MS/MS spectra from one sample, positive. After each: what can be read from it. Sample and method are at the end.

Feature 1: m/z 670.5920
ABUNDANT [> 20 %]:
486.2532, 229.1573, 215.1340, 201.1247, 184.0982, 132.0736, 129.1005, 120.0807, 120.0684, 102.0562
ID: By mass alone: 120.0807 C8H10N+. Possible markers: 120.0807 (phenylalanine immonium). No confident formula. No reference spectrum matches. Observed at 290 s.

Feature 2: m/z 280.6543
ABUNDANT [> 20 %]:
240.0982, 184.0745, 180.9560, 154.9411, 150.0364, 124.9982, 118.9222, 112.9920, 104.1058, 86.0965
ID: No confident formula. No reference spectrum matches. Observed at 408 s.

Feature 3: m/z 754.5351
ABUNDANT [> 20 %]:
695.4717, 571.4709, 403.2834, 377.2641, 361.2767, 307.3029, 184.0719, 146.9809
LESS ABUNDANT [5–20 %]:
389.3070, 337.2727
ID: Probably PC 34:3;O, C42H78NO9P, as [M+H-H2O]+. Observed at 491 s.
Annotated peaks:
337.2727: C21H37O3+
361.2767: C26H35N+•
403.2834: C25H39O4+
571.4709: C37H63O4+ loss of C5H14NO4P

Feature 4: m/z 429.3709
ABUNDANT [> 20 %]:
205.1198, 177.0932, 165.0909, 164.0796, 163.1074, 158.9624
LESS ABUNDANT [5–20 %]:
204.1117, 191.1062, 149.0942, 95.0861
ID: The ion is C29H49O2+. Some main peaks are unassigned, so the spectrum may be mixed. Observed at 694 s.

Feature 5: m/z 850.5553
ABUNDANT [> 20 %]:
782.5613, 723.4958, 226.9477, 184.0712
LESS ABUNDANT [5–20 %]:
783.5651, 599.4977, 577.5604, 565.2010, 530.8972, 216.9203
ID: Best ion formula, uncertain: C45H82NNaO10P+. This ion alone may not settle the call. Observed at 790 s.

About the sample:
Organism: Homo sapiens
MS platform: maXis
Material: sputum
Method: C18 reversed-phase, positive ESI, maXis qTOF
Project: Cross Sectional CF Sputum Samples
Repository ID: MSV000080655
